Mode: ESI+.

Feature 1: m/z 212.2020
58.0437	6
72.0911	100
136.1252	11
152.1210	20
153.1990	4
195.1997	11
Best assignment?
Ion formula C13H26NO+; adduct and structure open. A better scan would help confirm this. Much of the strong signal is not assigned to this ion. Observed at 28.0 min.

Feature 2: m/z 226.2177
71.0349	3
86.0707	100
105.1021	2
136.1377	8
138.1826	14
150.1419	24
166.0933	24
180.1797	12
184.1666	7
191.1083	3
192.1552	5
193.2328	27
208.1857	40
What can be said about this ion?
Ion formula probably C14H28NO+. A better scan would help confirm this. Much of the strong signal is not assigned to this ion. Observed at 28.0 min.

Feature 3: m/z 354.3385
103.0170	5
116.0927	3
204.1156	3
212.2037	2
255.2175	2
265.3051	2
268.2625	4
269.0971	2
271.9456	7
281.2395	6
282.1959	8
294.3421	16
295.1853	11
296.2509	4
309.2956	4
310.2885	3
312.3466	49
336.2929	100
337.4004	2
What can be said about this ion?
Ion formula probably C22H44NO2+. A better scan would help confirm this. Much of the strong signal is not assigned to this ion. Observed at 28.0 min.

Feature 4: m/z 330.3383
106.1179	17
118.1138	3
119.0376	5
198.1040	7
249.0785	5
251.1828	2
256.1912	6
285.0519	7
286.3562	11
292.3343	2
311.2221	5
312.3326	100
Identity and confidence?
Ion formula probably C20H44NO2+. Observed at 28.0 min.

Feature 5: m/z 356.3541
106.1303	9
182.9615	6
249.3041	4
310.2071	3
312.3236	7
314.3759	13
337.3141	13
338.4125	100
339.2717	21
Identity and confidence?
Ion formula C22H46NO2+; adduct and structure open. Much of the strong signal is not assigned to this ion. Observed at 28.1 min.

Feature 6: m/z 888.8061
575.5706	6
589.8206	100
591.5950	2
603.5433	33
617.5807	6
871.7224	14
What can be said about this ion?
Ion formula C56H106NO6+; adduct and structure open. A better scan would help confirm this. Much of the strong signal is not assigned to this ion. Observed at 28.1 min.

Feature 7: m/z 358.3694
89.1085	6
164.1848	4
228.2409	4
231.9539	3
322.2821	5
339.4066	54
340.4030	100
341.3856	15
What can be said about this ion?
Ion formula probably C22H48NO2+. Much of the strong signal is not assigned to this ion. Observed at 28.1 min.

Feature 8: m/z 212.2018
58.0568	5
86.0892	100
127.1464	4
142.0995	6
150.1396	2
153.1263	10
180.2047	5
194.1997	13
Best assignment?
Ion formula probably C13H26NO+. Much of the strong signal is not assigned to this ion. Observed at 28.1 min.

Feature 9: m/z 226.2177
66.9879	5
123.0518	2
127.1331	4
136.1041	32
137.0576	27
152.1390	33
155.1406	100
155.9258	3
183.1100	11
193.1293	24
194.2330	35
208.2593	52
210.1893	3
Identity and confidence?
Ion formula C14H28NO+; adduct and structure open. A better scan would help confirm this. Much of the strong signal is not assigned to this ion. Observed at 28.1 min.

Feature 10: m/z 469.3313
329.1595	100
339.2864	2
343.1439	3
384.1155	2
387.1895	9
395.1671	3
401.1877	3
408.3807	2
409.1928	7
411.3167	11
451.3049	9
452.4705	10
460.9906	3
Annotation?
Ion formula probably C28H46NaO4+. A better scan would help confirm this. Much of the strong signal is not assigned to this ion. Observed at 28.2 min.

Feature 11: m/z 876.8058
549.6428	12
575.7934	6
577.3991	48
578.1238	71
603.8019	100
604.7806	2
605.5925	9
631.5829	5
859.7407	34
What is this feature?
Ion formula probably C55H106NO6+. Much of the strong signal is not assigned to this ion. Observed at 28.2 min.

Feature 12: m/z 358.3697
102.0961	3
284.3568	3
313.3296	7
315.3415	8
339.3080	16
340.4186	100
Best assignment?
Ion formula probably C22H48NO2+. Much of the strong signal is not assigned to this ion. Observed at 28.2 min.

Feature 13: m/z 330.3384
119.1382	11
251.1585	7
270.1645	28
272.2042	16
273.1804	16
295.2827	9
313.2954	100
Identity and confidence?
Ion formula probably C20H44NO2+. Observed at 28.3 min.

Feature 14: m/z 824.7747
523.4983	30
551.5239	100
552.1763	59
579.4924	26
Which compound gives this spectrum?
Ion formula probably C51H102NO6+. Observed at 28.3 min.

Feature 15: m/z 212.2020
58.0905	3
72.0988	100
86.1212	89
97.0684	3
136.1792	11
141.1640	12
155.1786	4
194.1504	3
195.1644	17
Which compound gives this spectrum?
Ion formula probably C13H26NO+. A better scan would help confirm this. Much of the strong signal is not assigned to this ion. Observed at 28.3 min.

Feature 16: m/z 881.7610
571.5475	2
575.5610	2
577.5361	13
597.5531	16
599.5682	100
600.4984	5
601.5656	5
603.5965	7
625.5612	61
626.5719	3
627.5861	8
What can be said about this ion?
Ion formula C55H102NaO6+; adduct and structure open. A better scan would help confirm this. Observed at 28.4 min.

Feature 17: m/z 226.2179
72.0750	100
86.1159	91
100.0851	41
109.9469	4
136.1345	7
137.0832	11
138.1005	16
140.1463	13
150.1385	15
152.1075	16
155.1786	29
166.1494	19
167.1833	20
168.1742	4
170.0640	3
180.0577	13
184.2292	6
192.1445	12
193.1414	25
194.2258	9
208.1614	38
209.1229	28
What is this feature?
Ion formula probably C14H28NO+. A better scan would help confirm this. Much of the strong signal is not assigned to this ion. Observed at 28.4 min.

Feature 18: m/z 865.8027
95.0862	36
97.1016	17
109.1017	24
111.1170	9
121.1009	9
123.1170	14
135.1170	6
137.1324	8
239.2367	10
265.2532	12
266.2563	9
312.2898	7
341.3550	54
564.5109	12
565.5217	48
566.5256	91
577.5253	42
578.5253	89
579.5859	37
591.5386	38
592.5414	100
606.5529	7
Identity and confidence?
Ion formula probably C53H105N2O6+. A better scan would help confirm this. Observed at 28.4 min.

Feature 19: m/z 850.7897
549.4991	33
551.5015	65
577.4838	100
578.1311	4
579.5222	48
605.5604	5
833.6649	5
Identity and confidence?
Ion formula probably C53H104NO6+. Observed at 28.4 min.

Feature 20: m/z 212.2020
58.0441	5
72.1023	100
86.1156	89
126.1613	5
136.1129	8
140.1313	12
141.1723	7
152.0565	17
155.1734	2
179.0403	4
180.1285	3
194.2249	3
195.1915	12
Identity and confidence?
Ion formula probably C13H26NO+. Much of the strong signal is not assigned to this ion. Observed at 28.5 min.

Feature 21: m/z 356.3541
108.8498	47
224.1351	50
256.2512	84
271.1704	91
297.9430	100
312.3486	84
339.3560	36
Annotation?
Ion formula C22H46NO2+; adduct and structure open. Much of the strong signal is not assigned to this ion. Observed at 28.5 min.

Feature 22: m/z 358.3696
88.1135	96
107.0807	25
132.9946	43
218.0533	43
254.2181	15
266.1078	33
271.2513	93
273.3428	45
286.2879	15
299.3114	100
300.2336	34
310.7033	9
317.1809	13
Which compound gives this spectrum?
Ion formula probably C22H48NO2+. Much of the strong signal is not assigned to this ion. Observed at 28.6 min.

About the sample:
Organism or sample type: Homo sapiens
Acquired on: LTQ Orbitrap Velos
Treatment: viral protein NSP2 plasmid
Strain: HEK293T
Time: 48 h
Material: cells
Project: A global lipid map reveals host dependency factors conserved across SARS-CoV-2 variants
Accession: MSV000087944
